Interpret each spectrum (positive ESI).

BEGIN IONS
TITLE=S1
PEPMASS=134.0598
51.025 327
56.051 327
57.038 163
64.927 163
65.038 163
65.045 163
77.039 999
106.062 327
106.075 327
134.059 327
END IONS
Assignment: Composition C8H8NO+; not identified further. Possibly formed in the source. Retention time: 1.6 min.

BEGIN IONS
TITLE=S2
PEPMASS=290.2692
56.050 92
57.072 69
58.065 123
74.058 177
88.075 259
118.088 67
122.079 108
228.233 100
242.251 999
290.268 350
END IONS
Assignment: Composition C16H36NO3+; not identified further. A better scan would help confirm this. Much of the strong signal is not assigned to this ion. Retention time: 1.6 min.

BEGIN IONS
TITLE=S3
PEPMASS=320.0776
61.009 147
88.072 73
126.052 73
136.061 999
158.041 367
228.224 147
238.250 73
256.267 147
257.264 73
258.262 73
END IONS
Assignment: [M+Na]+ of C11H15N5O3S; a weak lead is 5'-methylthioadenosine, CSCC1OC(n2cnc3c(N)ncnc32)C(O)C1O or something close to it. Confidence 0.55. Retention time: 1.6 min.
Peak assignments: 61.009 = C2H5S+ | 126.052 = C4H9NNaO2+
Candidates for C11H15N5O3S [M+Na]+, with the chance of each: 5'-methylthioadenosine, CSCC1OC(n2cnc3c(N)ncnc32)C(O)C1O: 0.33 | not listed: 0.67

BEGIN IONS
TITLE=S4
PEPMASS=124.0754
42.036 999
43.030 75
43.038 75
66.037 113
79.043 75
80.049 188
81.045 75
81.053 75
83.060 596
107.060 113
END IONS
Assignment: Best ion formula, uncertain: C7H10NO+. A better scan would help confirm this. Much of the strong signal is not assigned to this ion. Retention time: 1.7 min.

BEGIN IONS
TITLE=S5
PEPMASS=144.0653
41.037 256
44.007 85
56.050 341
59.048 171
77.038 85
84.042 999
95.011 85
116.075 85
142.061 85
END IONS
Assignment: Likely formula C6H9NO3 ([M+H]+, ion C6H10NO3+). Retention time: 1.7 min.

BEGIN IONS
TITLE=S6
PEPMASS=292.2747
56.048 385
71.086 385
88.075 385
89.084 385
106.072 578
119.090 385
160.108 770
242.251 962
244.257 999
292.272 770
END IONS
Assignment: By mass alone: 88.075 C4H10NO+, 71.086 C5H11+. Retention time: 1.7 min.

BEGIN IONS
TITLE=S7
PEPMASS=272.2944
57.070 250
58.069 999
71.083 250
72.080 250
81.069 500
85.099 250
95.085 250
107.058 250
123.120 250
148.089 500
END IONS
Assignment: Best ion formula, uncertain: C17H38NO+. A better scan would help confirm this. The spectrum may be mixed. Retention time: 1.7 min.

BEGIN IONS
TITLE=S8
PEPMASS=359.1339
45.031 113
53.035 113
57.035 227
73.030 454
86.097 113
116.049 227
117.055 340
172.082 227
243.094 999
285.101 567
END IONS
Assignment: By mass alone: 86.097 C5H12N+, 57.035 C3H5O+. Retention time: 1.7 min.

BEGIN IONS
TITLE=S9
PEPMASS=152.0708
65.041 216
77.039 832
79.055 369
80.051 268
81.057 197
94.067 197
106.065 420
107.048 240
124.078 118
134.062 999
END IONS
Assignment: Composition C8H10NO2+; not identified further. Confidence 1.00. Retention time: 1.7 min.
Peak assignments: 77.039 = C6H5+ (loss of C2H5NO2) | 79.055 = C6H7+ (loss of C2H3NO2) | 80.051 = C5H6N+ (loss of C3H4O2) | 106.065 = C7H8N+ (loss of CH2O2) | 107.048 = C7H7O+ (loss of CH3NO)

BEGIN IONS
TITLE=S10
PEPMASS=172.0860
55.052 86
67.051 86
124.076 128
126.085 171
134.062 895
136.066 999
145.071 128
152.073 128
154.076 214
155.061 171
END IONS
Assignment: Best ion formula, uncertain: C8H12NO3+. The selected precursor is its M+2 isotope peak. The spectrum may be mixed. Retention time: 1.7 min.

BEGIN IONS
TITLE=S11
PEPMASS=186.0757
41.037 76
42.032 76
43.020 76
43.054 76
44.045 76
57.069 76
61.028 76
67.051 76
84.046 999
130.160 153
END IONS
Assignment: Best ion formula, uncertain: C8H12NO4+. A better scan would help confirm this. Confidence 0.79. The spectrum may be mixed. Retention time: 1.7 min.
Peak assignments: 41.037 = C3H5+ | 43.054 = C3H7+ | 57.069 = C4H9+ | 61.028 = C2H5O2+ | 84.046 = C4H6NO+

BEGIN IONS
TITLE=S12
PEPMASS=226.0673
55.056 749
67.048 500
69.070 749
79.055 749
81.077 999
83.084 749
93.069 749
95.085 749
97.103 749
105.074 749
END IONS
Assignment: By mass alone: 79.055 C6H7+, 69.070 C5H9+. The spectrum may be mixed. Retention time: 1.7 min.

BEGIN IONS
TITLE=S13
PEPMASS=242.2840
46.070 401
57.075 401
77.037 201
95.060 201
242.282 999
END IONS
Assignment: Best ion formula, uncertain: C16H36N+. Much of the strong signal is not assigned to this ion. Retention time: 1.7 min.

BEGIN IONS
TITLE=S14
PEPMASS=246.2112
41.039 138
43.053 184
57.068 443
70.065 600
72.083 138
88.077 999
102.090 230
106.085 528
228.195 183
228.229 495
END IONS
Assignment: By mass alone: 43.053 C3H7+, 41.039 C3H5+. Retention time: 1.7 min.

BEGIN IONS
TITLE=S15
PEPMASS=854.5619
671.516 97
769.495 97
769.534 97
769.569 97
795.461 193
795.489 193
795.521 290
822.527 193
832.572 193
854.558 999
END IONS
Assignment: Best ion formula, uncertain: C48H82NNaO8P+. This ion alone may not settle the call. Retention time: 1.7 min.

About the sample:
Organism: Homo sapiens
Acquired on: ABI Sciex 6600 TripleTOF
Strain: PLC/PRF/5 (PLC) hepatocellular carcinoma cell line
Material: Cultured cells
Genotype: circLARP2 knockout
Sample: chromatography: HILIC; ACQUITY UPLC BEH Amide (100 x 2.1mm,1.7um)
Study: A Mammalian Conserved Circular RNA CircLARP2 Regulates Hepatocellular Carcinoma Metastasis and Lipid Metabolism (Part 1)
